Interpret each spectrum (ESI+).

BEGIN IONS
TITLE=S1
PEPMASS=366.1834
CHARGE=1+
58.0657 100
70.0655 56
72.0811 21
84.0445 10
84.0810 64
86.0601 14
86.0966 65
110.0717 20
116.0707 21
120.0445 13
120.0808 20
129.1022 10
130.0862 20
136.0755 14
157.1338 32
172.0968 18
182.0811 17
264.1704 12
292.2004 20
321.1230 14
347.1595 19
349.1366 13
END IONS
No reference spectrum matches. Candidate ion formulas, none certain: C18H28N3O3S+ (88% of fragment height). Small ions: 157.1338 C8H17N2O+, 120.0808 C8H10N+, 116.0707 C5H10NO2+, 86.0966 C5H12N+, 86.0601 C4H8NO+, 84.0810 C5H10N+, 84.0445 C4H6NO+, 72.0811 C4H10N+, 70.0655 C4H8N+, 58.0657 C3H8N+. Often a marker: 120.0808 (phenylalanine immonium), 86.0966 (leucine or isoleucine immonium), 84.0810 (lysine or pipecolate immonium); isomers are possible. tR 1.9 min.

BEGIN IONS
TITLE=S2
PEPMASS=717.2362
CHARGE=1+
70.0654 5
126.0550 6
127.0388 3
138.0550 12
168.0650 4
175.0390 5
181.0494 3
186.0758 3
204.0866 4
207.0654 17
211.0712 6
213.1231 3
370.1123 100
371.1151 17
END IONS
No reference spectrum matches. Candidate ion formulas, none certain: C27H45N2O18S+ (100% of fragment height). tR 1.8 min.

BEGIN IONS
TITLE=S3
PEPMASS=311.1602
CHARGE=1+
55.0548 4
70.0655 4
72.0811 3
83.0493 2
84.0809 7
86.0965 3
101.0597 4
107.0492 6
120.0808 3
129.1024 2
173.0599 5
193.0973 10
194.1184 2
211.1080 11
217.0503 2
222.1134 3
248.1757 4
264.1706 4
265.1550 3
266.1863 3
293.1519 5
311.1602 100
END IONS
Ion formula probably C15H23N2O5+. tR 1.9 min.
Peak formulas, by exact mass: 311.1602 C15H23N2O5+ precursor; 265.1550 C14H21N2O3+ (CH2O2 lost); 222.1134 C12H16NO3+ (C3H7NO2 lost); 211.1080 C10H15N2O3+; 194.1184 C11H16NO2+; 193.0973 C10H13N2O2+; 129.1024 C6H13N2O+; 120.0808 C8H10N+; 107.0492 C7H7O+; 101.0597 C5H9O2+; 86.0965 C5H12N+; 84.0809 C5H10N+; 83.0493 C5H7O+; 72.0811 C4H10N+; 70.0655 C4H8N+; 55.0548 C4H7+

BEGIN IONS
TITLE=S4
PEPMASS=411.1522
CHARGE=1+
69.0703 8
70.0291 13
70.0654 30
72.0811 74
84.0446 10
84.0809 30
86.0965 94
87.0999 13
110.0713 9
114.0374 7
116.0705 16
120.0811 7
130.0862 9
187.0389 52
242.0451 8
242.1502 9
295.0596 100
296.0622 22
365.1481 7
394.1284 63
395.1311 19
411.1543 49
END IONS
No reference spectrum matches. Candidate ion formulas, none certain: C17H23N4O8+ (83% of fragment height); C14H27N4O8S+ (87% of fragment height). The first would be C17H22N4O8 as [M+H]+. If C17H23N4O8+: fragment formulas: 242.1502 C11H20N3O3+, 187.0389 C11H7O3+, 130.0862 C6H12NO2+, 120.0811 C8H10N+, 116.0705 C5H10NO2+, 110.0713 C5H8N3+, 86.0965 C5H12N+, 84.0809 C5H10N+, 84.0446 C4H6NO+, 72.0811 C4H10N+, 70.0654 C4H8N+, 70.0291 C3H4NO+, 69.0703 C5H9+. tR 1.8 min.

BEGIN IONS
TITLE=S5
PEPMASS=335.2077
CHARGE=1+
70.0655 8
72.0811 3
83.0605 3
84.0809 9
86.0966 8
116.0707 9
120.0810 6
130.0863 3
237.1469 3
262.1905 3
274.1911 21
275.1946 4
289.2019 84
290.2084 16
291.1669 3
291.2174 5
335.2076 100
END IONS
Ion formula probably C17H27N4O3+. This scan alone may not settle the call. tR 1.9 min.
Peak formulas, by exact mass: 335.2076 C17H27N4O3+ precursor; 291.2174 C16H27N4O+ (CO2 lost); 290.2084 C16H26N4O+•; 289.2019 C16H25N4O+ (CH2O2 lost); 274.1911 C16H24N3O+ (CH3NO2 lost); 120.0810 C8H10N+; 116.0707 C5H10NO2+; 86.0966 C5H12N+; 84.0809 C5H10N+; 72.0811 C4H10N+; 70.0655 C4H8N+

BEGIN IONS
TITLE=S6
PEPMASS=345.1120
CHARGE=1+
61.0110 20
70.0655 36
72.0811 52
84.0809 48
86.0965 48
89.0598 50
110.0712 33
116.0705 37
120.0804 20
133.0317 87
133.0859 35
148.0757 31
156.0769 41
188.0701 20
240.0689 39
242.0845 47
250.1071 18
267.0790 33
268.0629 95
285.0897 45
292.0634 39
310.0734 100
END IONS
Ion formula probably C14H21N2O6S+. tR 1.8 min.
Peak formulas, by exact mass: 310.0734 C14H16NO5S+ (H2O + NH3 lost); 292.0634 C14H14NO4S+ (2 H2O + NH3 lost); 285.0897 C12H17N2O4S+ (C2H4O2 lost); 268.0629 C12H14NO4S+ (C2H7NO2 lost); 267.0790 C12H15N2O3S+ (C2H6O3 lost); 250.1071 C13H16NO4+ (CH5NO2S lost); 242.0845 C11H16NO3S+; 240.0689 C11H14NO3S+; 188.0701 C11H10NO2+; 148.0757 C9H10NO+; 133.0317 C5H9O2S+; 120.0804 C8H10N+; 116.0705 C5H10NO2+; 89.0598 C4H9O2+; 86.0965 C5H12N+; 84.0809 C5H10N+; 72.0811 C4H10N+; 70.0655 C4H8N+; 61.0110 C2H5S+

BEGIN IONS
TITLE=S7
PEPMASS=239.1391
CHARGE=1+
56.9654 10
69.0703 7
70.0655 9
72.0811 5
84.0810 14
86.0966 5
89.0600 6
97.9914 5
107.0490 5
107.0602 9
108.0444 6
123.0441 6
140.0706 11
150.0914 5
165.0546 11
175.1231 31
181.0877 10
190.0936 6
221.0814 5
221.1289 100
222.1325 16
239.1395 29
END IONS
C12H19N2O3+; most likely C12H18N2O3 as [M+H]+. No structure assigned. tR 1.8 min.
Peak formulas, by exact mass: 239.1395 C12H19N2O3+ precursor; 221.1289 C12H17N2O2+ (H2O lost); 175.1231 C11H15N2+ (CH2O2 + H2O lost); 165.0546 C9H9O3+ (C3H10N2 lost); 150.0914 C9H12NO+ (C3H7NO2 lost); 140.0706 C7H10NO2+ (C5H9NO lost); 123.0441 C7H7O2+; 108.0444 C6H6NO+; 107.0602 C6H7N2+; 107.0490 C7H7O+; 86.0966 C5H12N+; 84.0810 C5H10N+; 72.0811 C4H10N+; 70.0655 C4H8N+; 69.0703 C5H9+

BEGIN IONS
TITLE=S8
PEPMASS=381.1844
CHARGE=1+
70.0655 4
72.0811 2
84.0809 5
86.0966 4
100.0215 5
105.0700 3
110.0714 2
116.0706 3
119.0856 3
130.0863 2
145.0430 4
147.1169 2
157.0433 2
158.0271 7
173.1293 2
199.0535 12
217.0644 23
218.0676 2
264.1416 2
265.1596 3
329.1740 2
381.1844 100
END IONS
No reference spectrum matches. Candidate ion formulas, none certain: C19H29N2O4S+ (92% of fragment height). The first would be C19H28N2O4S as [M+H]+. If C19H29N2O4S+: main product ions: 264.1416 C15H22NOS+, 217.0644 C8H13N2O3S+, 173.1293 C8H17N2O2+, 158.0271 C6H8NO2S+, 157.0433 C6H9N2OS+, 147.1169 C11H15+, 145.0430 C5H9N2OS+, 130.0863 C6H12NO2+, 119.0856 C9H11+, 116.0706 C5H10NO2+, 105.0700 C8H9+, 100.0215 C4H6NS+, 86.0966 C5H12N+, 84.0809 C5H10N+, 72.0811 C4H10N+, 70.0655 C4H8N+. tR 1.9 min.

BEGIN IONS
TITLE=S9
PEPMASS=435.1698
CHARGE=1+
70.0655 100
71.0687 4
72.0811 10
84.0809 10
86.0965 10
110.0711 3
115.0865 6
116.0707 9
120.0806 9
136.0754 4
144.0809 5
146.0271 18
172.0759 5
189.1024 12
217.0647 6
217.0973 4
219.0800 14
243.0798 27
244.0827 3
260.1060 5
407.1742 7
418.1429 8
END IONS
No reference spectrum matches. Candidate ion formulas, none certain: C28H23N2O3+ (90% of fragment height); C20H27N4O5S+ (97% of fragment height). The first would be C28H22N2O3 as [M+H]+. If C28H23N2O3+: assigned ions: 418.1429 C28H20NO3+, 407.1742 C27H23N2O2+, 260.1060 C18H14NO+, 243.0798 C18H11O+, 219.0800 C16H11O+, 217.0647 C16H9O+, 189.1024 C11H13N2O+, 172.0759 C11H10NO+, 144.0809 C10H10N+, 136.0754 C8H10NO+, 120.0806 C8H10N+, 116.0707 C5H10NO2+, 115.0865 C5H11N2O+, 84.0809 C5H10N+, 72.0811 C4H10N+, 70.0655 C4H8N+. tR 1.9 min.

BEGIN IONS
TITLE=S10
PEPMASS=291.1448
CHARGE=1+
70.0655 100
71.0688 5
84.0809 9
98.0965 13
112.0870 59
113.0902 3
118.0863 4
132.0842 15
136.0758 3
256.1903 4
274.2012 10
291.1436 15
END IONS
Ion formula probably C14H19N4O3+. The call may need more than this one scan. tR 1.9 min.
Structure candidates for C14H18N4O3 [M+H]+, most likely first: N=C(N)NCC(O)CC(=O)NC(=O)C=Cc1ccccc1 (in silico), p=11%; other, p=89%
Peak formulas, by exact mass: 291.1436 C14H19N4O3+ precursor; 118.0863 C5H12NO2+; 112.0870 C5H10N3+; 98.0965 C6H12N+; 84.0809 C5H10N+; 70.0655 C4H8N+

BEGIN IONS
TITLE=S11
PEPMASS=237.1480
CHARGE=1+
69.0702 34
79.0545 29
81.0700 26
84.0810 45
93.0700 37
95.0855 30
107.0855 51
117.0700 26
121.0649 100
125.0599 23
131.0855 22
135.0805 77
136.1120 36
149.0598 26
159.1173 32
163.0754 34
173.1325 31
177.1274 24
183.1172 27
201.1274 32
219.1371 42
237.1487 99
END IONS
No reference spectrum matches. No formula scored well. Neutral losses: H2O to 219.1371, 2 H2O to 201.1274, 3 H2O to 183.1172, CH2O2 + H2O to 173.1325. Small ions: 173.1325 C13H17+, 159.1173 C12H15+, 131.0855 C10H11+, 125.0599 C7H9O2+, 117.0700 C9H9+, 107.0855 C8H11+, 95.0855 C7H11+, 93.0700 C7H9+, 84.0810 C5H10N+, 81.0700 C6H9+, 79.0545 C6H7+, 69.0702 C5H9+. Often a marker: 84.0810 (lysine or pipecolate immonium); isomers are possible. tR 1.9 min.

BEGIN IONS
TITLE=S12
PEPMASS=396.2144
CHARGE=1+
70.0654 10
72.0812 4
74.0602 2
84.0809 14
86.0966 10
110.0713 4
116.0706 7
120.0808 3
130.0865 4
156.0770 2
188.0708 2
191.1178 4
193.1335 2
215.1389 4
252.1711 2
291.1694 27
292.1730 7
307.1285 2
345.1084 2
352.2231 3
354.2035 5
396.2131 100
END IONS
C19H30N3O6+; most likely C19H29N3O6 as [M+H]+. No structure assigned. tR 1.9 min.
Peak formulas, by exact mass: 396.2131 C19H30N3O6+ precursor; 352.2231 C18H30N3O4+ (CO2 lost); 307.1285 C15H19N2O5+ (C4H11NO lost); 291.1694 C16H23N2O3+; 252.1711 C13H22N3O2+; 215.1389 C10H19N2O3+; 193.1335 C11H17N2O+; 191.1178 C11H15N2O+; 188.0708 C11H10NO2+; 156.0770 C6H10N3O2+; 130.0865 C6H12NO2+; 120.0808 C8H10N+; 116.0706 C5H10NO2+; 110.0713 C5H8N3+; 86.0966 C5H12N+; 84.0809 C5H10N+; 74.0602 C3H8NO+; 72.0812 C4H10N+; 70.0654 C4H8N+

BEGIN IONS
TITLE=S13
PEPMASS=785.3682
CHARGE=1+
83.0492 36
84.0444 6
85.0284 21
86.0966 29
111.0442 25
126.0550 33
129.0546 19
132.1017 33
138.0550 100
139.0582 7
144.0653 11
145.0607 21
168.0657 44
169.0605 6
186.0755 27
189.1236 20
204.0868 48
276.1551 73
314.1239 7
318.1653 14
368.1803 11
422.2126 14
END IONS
Ion formula probably C36H54N6NaO12+. This ion alone may not settle the call. tR 1.9 min.
Peak formulas, by exact mass: 276.1551 C11H22N3O5+; 189.1236 C8H17N2O3+; 169.0605 C7H9N2O3+; 168.0657 C8H10NO3+; 145.0607 C5H9N2O3+; 144.0653 C6H10NO3+; 138.0550 C7H8NO2+; 132.1017 C6H14NO2+; 129.0546 C6H9O3+; 126.0550 C6H8NO2+; 111.0442 C6H7O2+; 86.0966 C5H12N+; 85.0284 C4H5O2+; 84.0444 C4H6NO+; 83.0492 C5H7O+

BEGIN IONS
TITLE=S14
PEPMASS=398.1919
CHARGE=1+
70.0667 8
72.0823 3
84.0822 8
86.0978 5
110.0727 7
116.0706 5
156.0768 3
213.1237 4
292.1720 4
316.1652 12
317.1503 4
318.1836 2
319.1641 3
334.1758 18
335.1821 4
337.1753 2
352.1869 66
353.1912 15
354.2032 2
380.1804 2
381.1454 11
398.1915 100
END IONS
Ion formula probably C18H28N3O7+. tR 1.8 min.
Peak formulas, by exact mass: 398.1915 C18H28N3O7+ precursor; 352.1869 C17H26N3O5+ (CH2O2 lost); 334.1758 C17H24N3O4+ (CH2O2 + H2O lost); 319.1641 C17H23N2O4+ (CH5NO3 lost); 317.1503 C17H21N2O4+ (CH7NO3 lost); 316.1652 C17H22N3O3+ (CH6O4 lost); 213.1237 C10H17N2O3+; 116.0706 C5H10NO2+

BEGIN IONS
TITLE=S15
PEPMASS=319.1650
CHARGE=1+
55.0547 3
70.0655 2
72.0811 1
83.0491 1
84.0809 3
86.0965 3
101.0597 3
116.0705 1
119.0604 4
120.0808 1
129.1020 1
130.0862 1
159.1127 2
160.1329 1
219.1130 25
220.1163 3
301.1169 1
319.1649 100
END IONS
Ion formula probably C17H23N2O4+. tR 1.8 min.
Structure candidates for C17H23N2O4 [M]+, most likely first: O=C(O)CCCCn1c[n+](CCCCC(=O)O)c2ccccc21 (in silico), p=15%; other, p=85%
Peak formulas, by exact mass: 319.1649 C17H23N2O4+ precursor; 219.1130 C12H15N2O2+; 160.1329 C8H18NO2+; 159.1127 C7H15N2O2+; 129.1020 C6H13N2O+; 120.0808 C8H10N+; 119.0604 C7H7N2+; 116.0705 C5H10NO2+; 101.0597 C5H9O2+; 86.0965 C5H12N+; 84.0809 C5H10N+; 83.0491 C5H7O+; 72.0811 C4H10N+; 70.0655 C4H8N+; 55.0547 C4H7+

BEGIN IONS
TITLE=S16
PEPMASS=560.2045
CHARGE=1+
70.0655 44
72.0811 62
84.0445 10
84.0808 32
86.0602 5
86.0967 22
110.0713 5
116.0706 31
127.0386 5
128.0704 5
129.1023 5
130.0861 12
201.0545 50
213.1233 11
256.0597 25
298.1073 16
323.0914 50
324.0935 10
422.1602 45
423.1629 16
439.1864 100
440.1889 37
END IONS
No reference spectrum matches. No formula scored well. Small ions: 116.0706 C5H10NO2+, 86.0967 C5H12N+, 84.0808 C5H10N+, 84.0445 C4H6NO+, 72.0811 C4H10N+, 70.0655 C4H8N+. Often a marker: 86.0967 (leucine or isoleucine immonium), 84.0808 (lysine or pipecolate immonium), 70.0655 (proline immonium); isomers are possible. tR 1.9 min.

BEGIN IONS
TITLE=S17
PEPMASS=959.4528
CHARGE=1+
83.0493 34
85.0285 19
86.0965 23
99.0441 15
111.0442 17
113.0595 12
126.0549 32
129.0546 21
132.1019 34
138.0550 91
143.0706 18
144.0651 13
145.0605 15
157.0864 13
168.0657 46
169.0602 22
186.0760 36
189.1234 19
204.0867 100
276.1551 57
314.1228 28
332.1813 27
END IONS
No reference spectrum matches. No formula scored well. Small ions: 169.0602 C7H9N2O3+, 157.0864 C8H13O3+, 145.0605 C5H9N2O3+, 144.0651 C6H10NO3+, 143.0706 C7H11O3+, 111.0442 C6H7O2+, 86.0965 C5H12N+, 85.0285 C4H5O2+, 83.0493 C5H7O+. Often a marker: 86.0965 (leucine or isoleucine immonium); isomers are possible. tR 1.8 min.

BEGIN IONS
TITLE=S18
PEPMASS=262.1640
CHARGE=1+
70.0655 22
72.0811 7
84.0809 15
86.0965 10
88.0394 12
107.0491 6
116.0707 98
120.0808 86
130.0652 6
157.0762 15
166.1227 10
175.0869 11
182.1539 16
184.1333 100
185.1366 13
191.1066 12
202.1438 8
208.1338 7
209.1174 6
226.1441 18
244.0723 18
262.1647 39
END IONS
C12H24NO5+; most likely C12H23NO5 as [M+H]+. No structure assigned. tR 1.8 min.
Peak formulas, by exact mass: 262.1647 C12H24NO5+ precursor; 226.1441 C12H20NO3+ (2 H2O lost); 209.1174 C12H17O3+ (2 H2O + NH3 lost); 208.1338 C12H18NO2+ (3 H2O lost); 202.1438 C10H20NO3+ (C2H4O2 lost); 191.1066 C12H15O2+ (H9NO3 lost); 184.1333 C10H18NO2+ (C2H6O3 lost); 182.1539 C11H20NO+ (CH4O4 lost); 166.1227 C10H16NO+ (C2H8O4 lost); 130.0652 C9H8N+; 120.0808 C8H10N+; 116.0707 C5H10NO2+; 107.0491 C7H7O+; 88.0394 C3H6NO2+; 86.0965 C5H12N+; 84.0809 C5H10N+; 72.0811 C4H10N+; 70.0655 C4H8N+

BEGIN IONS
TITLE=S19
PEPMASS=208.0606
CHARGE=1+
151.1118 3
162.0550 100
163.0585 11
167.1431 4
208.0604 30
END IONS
C10H10NO4+; most likely C10H9NO4 as [M+H]+. No structure assigned. tR 1.8 min.
Peak formulas, by exact mass: 208.0604 C10H10NO4+ precursor; 162.0550 C9H8NO2+ (CH2O2 lost)

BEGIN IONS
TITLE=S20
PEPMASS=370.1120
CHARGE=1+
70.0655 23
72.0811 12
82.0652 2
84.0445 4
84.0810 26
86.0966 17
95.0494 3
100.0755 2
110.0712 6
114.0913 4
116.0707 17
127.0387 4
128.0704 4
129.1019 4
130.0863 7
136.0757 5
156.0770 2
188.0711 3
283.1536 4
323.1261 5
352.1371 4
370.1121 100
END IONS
Ion formula probably C15H17N5NaO5+. This ion alone may not settle the call. tR 1.8 min.
Peak formulas, by exact mass: 370.1121 C15H17N5NaO5+ precursor; 188.0711 C11H10NO2+; 156.0770 C6H10N3O2+; 136.0757 C8H10NO+; 130.0863 C6H12NO2+; 129.1019 C6H13N2O+; 128.0704 C6H10NO2+; 127.0387 C6H7O3+; 116.0707 C5H10NO2+; 114.0913 C6H12NO+; 110.0712 C5H8N3+; 100.0755 C5H10NO+; 95.0494 C6H7O+; 86.0966 C5H12N+; 84.0810 C5H10N+; 84.0445 C4H6NO+; 82.0652 C5H8N+; 72.0811 C4H10N+; 70.0655 C4H8N+

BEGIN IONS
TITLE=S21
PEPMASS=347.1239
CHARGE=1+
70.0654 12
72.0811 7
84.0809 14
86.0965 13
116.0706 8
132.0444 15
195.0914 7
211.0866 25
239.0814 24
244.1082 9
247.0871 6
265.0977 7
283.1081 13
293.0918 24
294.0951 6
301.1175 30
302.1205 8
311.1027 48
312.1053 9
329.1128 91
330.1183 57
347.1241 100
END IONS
Ion formula probably C17H19N2O6+. tR 1.8 min.
Structure candidates for C17H18N2O6 [M+H]+, most likely first: O=C(O)c1cc2c([nH]c3ccccc32)c(C(O)CC(O)C(O)CO)n1 (in silico), p=11%; other, p=89%
Peak formulas, by exact mass: 347.1241 C17H19N2O6+ precursor; 329.1128 C17H17N2O5+ (H2O lost); 311.1027 C17H15N2O4+ (2 H2O lost); 301.1175 C16H17N2O4+ (CH2O2 lost); 293.0918 C17H13N2O3+ (3 H2O lost); 283.1081 C16H15N2O3+ (CH2O2 + H2O lost); 265.0977 C16H13N2O2+ (CH6O4 lost); 247.0871 C16H11N2O+; 244.1082 C15H16O3+•; 239.0814 C14H11N2O2+; 211.0866 C13H11N2O+; 195.0914 C13H11N2+; 132.0444 C8H6NO+; 116.0706 C5H10NO2+; 86.0965 C5H12N+; 84.0809 C5H10N+; 72.0811 C4H10N+; 70.0654 C4H8N+

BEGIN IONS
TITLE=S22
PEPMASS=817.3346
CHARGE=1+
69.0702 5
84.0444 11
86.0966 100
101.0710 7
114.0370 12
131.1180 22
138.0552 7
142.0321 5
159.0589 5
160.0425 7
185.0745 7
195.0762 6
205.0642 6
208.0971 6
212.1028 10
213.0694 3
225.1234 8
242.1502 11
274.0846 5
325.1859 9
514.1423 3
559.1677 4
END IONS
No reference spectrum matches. No formula scored well. Small ions: 138.0552 C7H8NO2+, 101.0710 C4H9N2O+, 86.0966 C5H12N+, 84.0444 C4H6NO+. Often a marker: 86.0966 (leucine or isoleucine immonium); isomers are possible. tR 1.8 min.

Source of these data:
Source: Mus musculus
Acquired on: Q Exactive
Study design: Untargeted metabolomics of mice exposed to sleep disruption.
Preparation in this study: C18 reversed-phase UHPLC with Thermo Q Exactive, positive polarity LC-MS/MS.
Sample: method: C18 reversed-phase UHPLC, positive mode, Q Exactive; treatment: sleep disruption (group not specified); strain: C57BL/6N
Title: ONR MouseStudy
